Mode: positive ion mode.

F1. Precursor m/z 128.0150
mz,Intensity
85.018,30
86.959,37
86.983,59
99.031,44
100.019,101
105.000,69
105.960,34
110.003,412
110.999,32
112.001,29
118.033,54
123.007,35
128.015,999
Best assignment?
Ion formula C5H6NOS+; adduct and structure open. This scan alone may not settle the call. Retention time: 0.2 min.

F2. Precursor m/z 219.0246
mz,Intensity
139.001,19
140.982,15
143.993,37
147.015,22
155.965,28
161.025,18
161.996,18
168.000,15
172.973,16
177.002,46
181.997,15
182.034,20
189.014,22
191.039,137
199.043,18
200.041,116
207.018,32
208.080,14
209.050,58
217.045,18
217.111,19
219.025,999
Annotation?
Neutral losses: CH2O to 189.014, C2H5NO2 to 143.993. Retention time: 0.2 min.

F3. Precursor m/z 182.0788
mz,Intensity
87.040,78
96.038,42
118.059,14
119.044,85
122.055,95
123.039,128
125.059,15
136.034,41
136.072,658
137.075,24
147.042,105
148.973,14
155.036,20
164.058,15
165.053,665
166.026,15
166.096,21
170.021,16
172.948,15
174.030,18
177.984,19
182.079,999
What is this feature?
Ion formula probably C7H13NNaO3+. This scan alone may not settle the call. Estimated probability 0.76. Retention time: 0.3 min.
Peaks: 136.072 = C6H11NNaO+ loss of CH2O2 | 165.053 = C7H10NaO3+ loss of NH3 | 182.079 = C7H13NNaO3+ (precursor)

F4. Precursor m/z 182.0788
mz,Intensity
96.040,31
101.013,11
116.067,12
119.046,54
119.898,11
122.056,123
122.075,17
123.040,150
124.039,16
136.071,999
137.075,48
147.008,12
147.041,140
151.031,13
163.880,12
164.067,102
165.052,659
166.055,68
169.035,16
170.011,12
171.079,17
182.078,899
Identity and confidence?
Ion formula probably C7H13NNaO3+. This scan alone may not settle the call. Estimated probability 0.74. Retention time: 0.4 min.
Peaks: 119.046 = C6H8NaO+ loss of CH5NO2 | 122.056 = C5H9NNaO+ loss of C2H4O2 | 123.040 = C5H8NaO2+ loss of C2H5NO | 136.071 = C6H11NNaO+ loss of CH2O2 | 164.067 = C7H11NNaO2+ loss of H2O | 165.052 = C7H10NaO3+ loss of NH3 | 182.078 = C7H13NNaO3+ (precursor)

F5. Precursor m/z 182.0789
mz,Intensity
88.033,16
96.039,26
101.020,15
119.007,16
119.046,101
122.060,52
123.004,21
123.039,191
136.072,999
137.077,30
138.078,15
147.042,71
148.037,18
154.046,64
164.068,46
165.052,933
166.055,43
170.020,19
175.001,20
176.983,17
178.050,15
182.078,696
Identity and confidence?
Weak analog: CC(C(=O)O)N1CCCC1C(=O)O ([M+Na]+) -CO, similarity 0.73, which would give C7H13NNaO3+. Formula candidates: C7H13NNaO3+ (score 0.42, explains 65%). Neutral losses: NH3 to 165.052, CH2O2 to 136.072. Retention time: 0.4 min.

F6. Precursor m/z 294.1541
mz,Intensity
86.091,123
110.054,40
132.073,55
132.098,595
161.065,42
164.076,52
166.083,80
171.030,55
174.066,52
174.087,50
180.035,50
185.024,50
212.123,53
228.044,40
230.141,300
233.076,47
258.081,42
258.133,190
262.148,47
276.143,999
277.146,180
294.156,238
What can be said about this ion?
C12H24NO7+; most likely C12H23NO7 as [M+H]+. No structure assigned. Retention time: 0.4 min.

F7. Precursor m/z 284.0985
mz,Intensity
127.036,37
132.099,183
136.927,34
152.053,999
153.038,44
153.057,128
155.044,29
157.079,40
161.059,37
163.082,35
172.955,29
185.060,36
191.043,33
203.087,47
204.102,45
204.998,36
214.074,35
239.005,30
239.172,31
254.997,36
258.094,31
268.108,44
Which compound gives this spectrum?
C10H14N5O5+; most likely C10H13N5O5 as [M+H]+. No structure assigned. This scan alone may not settle the call. Estimated probability 0.76. Retention time: 0.4 min.

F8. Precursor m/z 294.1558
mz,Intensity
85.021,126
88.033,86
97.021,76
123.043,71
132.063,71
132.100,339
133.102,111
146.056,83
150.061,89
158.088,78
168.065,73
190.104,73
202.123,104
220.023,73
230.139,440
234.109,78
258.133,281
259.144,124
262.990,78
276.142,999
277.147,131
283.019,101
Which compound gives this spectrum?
C12H24NO7+; most likely C12H23NO7 as [M+H]+. No structure assigned. This scan alone may not settle the call. Estimated probability 0.78. Retention time: 0.4 min.
Peaks: 123.043 = C7H7O2+ | 132.100 = C6H14NO2+ | 230.139 = C11H20NO4+ loss of CH2O2 + H2O | 258.133 = C12H20NO5+ loss of 2 H2O | 276.142 = C12H22NO6+ loss of H2O

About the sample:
Source: Homo sapiens
MS platform: maXis
Clinical group: healthy
Material: skin
Study: DrugMetabolism
